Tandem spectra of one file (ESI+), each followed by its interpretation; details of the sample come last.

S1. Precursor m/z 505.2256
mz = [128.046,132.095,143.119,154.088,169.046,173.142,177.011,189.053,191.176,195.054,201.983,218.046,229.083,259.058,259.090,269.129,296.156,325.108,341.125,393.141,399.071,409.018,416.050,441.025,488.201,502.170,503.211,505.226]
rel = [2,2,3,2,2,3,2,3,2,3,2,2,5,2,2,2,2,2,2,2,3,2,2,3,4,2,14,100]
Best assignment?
Precursor loses NH3 to 488.201. By mass alone: 143.119 C7H15N2O+. RT 1.8 min.

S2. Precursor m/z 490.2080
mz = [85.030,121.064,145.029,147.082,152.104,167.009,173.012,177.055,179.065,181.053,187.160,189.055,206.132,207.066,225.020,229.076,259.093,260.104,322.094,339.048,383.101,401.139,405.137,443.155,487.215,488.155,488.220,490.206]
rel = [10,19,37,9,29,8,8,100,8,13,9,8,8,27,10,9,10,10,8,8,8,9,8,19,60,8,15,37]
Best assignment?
Likely formula C25H31NO9 ([M+H]+, ion C25H32NO9+). A better scan would help confirm this. (p = 0.86). RT 2.2 min.
Assigned peaks: 490.206: C25H32NO9+ precursor; 401.139: C25H21O5+ loss of H11NO4; 322.094: C15H16NO7+ loss of C10H16O2; 259.093: C15H15O4+; 189.055: C11H9O3+; 177.055: C10H9O3+; 145.029: C9H5O2+; 121.064: C8H9O+
Candidates for C25H31NO9 [M+H]+, with the chance of each: CNCCc1ccc(OC2OC(COC(=O)C=Cc3ccc(O)c(OC)c3)C(O)C(O)C2O)cc1 (in silico), p=0.18; something else, p=0.82

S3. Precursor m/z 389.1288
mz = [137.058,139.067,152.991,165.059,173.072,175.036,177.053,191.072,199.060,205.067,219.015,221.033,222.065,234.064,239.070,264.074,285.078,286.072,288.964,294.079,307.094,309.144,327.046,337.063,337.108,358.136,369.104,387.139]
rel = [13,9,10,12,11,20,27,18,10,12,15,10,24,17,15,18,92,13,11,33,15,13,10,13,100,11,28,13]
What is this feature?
Candidate ion formulas, none certain: C18H21N4O4S+ 0.12. RT 3.2 min.

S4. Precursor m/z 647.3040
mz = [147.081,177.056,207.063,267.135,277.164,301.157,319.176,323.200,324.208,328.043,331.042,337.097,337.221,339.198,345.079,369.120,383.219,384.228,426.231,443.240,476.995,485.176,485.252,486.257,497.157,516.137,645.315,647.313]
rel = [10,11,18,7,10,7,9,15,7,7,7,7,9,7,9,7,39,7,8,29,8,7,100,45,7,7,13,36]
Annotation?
Precursor loses C6H10O5 to 485.252, C12H20O10 to 323.200. RT 4.0 min.

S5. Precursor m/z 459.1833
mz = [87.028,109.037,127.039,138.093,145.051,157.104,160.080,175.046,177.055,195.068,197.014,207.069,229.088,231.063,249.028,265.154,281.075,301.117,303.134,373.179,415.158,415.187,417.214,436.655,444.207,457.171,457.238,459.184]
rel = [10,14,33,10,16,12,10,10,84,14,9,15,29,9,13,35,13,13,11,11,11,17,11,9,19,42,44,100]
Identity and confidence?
Tentative composition C18H31N6O4S2+. This ion alone may not settle the call. (p = 0.58). RT 2.1 min.
Assigned peaks: 459.184: C18H31N6O4S2+ precursor; 415.158: C16H27N6O3S2+ loss of C2H4O; 301.117: C12H21N4OS2+ loss of C6H10N2O3; 265.154: C14H21N2O3+ loss of C4H10N4OS2; 175.046: C4H7N4O4+; 157.104: C9H17S+; 145.051: C7H5N4+; 127.039: C6H7O3+

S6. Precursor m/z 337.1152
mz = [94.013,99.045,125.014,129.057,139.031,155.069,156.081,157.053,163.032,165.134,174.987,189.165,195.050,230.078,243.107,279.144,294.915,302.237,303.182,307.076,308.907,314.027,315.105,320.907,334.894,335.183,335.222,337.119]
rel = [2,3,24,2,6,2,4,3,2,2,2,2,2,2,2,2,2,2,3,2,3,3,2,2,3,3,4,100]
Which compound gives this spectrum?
Precursor loses C6H12O6 to 157.053. By mass alone: 156.081 C11H10N+. RT 6.2 min.

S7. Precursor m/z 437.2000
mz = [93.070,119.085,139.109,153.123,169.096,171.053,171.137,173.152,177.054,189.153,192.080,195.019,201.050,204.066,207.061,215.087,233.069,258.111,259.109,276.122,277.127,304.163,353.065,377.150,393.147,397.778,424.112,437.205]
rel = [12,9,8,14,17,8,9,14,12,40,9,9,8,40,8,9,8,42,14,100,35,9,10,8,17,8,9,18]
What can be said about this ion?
By mass alone: 93.070 C7H9+. RT 2.1 min.

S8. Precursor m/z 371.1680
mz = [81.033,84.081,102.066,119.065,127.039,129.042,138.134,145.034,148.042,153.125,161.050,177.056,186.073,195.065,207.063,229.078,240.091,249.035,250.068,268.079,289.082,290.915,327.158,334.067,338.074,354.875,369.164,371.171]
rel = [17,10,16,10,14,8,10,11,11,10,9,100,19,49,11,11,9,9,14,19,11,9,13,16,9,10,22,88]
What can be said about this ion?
By mass alone: 84.081 C5H10N+. RT 1.7 min.

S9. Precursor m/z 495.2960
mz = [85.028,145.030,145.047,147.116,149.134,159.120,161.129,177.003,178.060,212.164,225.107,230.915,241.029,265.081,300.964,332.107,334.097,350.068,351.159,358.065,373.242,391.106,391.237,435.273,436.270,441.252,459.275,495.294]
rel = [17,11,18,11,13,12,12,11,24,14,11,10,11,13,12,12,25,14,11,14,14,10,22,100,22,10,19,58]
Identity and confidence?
Precursor loses 2 H2O to 459.275, C2H4O2 to 435.273. By mass alone: 147.116 C11H15+, 85.028 C4H5O2+. RT 3.4 min.

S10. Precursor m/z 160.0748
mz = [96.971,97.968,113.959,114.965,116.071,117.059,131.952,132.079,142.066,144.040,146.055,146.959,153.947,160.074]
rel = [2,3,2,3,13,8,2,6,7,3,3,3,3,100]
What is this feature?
Precursor loses CO to 132.079. RT 0.8 min.

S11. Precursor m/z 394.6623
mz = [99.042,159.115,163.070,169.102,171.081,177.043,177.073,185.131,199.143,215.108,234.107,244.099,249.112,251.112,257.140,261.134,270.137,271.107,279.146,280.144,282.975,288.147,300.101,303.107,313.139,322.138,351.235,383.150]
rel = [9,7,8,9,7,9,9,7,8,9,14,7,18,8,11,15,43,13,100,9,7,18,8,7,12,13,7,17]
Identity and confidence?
No annotation. RT 4.0 min.

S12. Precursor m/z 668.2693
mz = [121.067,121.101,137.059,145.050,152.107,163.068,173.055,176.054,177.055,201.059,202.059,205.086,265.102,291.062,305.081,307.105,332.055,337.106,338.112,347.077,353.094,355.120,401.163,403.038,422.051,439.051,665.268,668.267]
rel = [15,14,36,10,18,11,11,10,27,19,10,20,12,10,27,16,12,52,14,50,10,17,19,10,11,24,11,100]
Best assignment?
By mass alone: 121.101 C9H13+. Candidate ion formulas, none certain: C35H42NO12+ 0.19. RT 3.0 min.

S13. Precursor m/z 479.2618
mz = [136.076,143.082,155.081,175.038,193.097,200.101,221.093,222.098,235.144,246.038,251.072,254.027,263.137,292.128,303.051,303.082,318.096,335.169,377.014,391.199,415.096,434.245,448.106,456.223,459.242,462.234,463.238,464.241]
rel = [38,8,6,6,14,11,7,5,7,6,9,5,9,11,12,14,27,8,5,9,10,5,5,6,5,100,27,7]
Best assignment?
Tentative composition C22H35N6O6+. This ion alone may not settle the call. (p = 0.70). RT 2.6 min.
Assigned peaks: 462.234: C22H32N5O6+ loss of NH3; 318.096: C16H16NO6+ loss of C6H19N5; 292.128: C14H18N3O4+ loss of C8H17N3O2; 235.144: C13H19N2O2+; 221.093: C11H13N2O3+; 193.097: C10H13N2O2+; 175.038: C10H7O3+; 155.081: C7H11N2O2+; 143.082: C6H11N2O2+; 136.076: C8H10NO+

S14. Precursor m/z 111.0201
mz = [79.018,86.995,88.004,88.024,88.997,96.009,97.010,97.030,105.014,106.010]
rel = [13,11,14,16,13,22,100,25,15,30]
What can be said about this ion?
By mass alone: 96.009 C4H2NO2+. RT 8.9 min.

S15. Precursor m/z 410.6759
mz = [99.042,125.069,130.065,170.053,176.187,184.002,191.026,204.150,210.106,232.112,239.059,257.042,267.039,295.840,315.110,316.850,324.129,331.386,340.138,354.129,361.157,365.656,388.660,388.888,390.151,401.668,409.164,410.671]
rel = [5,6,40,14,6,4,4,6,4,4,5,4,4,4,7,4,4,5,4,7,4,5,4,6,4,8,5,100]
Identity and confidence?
Precursor loses CH3NO to 365.656. By mass alone: 130.065 C9H8N+. Possible markers: 130.065 (indole methylene). RT 4.3 min.

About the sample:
Organism: Citrus sinensis
Instrument: maXis 4G
Preparation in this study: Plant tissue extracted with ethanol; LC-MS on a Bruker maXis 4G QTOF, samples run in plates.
Run details: strain: Temple; genotype: rootstock: Cleopatra Mandarin; hlb disease rating: 3; material: Budwood
Dataset: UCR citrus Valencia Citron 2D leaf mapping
